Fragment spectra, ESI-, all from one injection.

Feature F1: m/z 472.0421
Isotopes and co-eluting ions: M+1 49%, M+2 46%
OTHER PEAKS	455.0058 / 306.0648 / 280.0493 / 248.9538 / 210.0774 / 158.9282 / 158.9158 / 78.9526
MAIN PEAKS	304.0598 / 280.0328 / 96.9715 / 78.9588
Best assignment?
Formula: undetermined. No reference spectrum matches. Elutes at 498 s.

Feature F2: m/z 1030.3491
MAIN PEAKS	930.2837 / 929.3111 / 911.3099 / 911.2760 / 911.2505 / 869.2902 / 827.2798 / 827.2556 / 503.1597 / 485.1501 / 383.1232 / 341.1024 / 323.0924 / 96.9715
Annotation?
Fragments: 911.2760 C30H55O31-, 869.2902 C36H53O24-, 827.2556 C26H51O29-, 485.1501 C18H29O15-. Best ion formula, uncertain: C38H64NO31-. (p = 0.53) The spectrum may be mixed. Elutes at 500 s.
Possible structures for C38H65NO31 [M-H]- (probability): 17% Man5GlcNAc-VI, CC(=O)NC1C(O)OC(CO)C(OC2OC(COC3OC(CO)C(O)C(O)C3O)C(O)C(OC3OC(CO)C(O)C(O)C3OC3OC(CO)C(O)C(O)C3OC3OC(CO)C(O)C(O)C3O)C2O)C1O; 5% CC(=O)NC1C(O)OC(CO)C(OC2OC(COC3OC(CO)C(O)C(OC4OC(CO)C(O)C(O)C4OC4OC(CO)C(O)C(O)C4O)C3O)C(O)C(OC3OC(CO)C(O)C(O)C3O)C2O)C1O; 78% something else

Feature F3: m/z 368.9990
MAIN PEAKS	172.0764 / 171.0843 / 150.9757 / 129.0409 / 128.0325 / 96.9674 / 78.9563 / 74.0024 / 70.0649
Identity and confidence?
C7H15O13P2-; most likely C7H16O13P2 as [M-H]-. No structure assigned. Much of the strong signal is not assigned to this ion. Elutes at 501 s.

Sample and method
Organism or sample type: Homo sapiens
Acquired on: ABI Sciex 6600 TripleTOF
Preparation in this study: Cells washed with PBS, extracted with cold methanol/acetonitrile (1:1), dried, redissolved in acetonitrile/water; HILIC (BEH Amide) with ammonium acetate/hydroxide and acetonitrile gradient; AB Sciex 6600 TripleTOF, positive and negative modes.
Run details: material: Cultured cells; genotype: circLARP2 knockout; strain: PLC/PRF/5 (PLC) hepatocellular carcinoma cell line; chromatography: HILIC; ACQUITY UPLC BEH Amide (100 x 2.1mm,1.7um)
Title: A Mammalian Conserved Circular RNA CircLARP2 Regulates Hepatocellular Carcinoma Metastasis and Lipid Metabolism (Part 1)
